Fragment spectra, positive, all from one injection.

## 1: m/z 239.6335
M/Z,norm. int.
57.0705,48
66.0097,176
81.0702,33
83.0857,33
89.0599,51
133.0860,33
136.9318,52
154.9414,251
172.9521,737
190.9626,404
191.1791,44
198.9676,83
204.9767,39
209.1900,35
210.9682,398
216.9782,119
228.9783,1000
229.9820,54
Likely inorganic or metal-containing ion. Observed at 23.2 min.

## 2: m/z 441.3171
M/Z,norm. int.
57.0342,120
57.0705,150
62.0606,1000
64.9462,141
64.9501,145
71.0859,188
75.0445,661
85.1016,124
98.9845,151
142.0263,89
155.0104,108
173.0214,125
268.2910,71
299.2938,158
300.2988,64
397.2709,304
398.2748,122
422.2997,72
Small ions: 85.1016 C6H13+, 75.0445 C3H7O2+, 71.0859 C5H11+, 62.0606 C2H8NO+, 57.0705 C4H9+, 57.0342 C3H5O+. Observed at 23.2 min.

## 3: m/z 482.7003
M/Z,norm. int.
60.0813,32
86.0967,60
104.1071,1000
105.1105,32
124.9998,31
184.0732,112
Small ions: 104.1071 C5H14NO+, 86.0967 C5H12N+. Observed at 23.2 min.

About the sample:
Organism: Pavona decussata
MS platform: ThermoTM Q-ExactiveTM mass spectrometer
Preparation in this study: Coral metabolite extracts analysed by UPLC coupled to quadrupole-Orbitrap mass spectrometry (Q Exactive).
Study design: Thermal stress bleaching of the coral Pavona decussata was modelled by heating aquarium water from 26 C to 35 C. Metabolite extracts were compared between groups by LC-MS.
Sample metadata: material: coral
Data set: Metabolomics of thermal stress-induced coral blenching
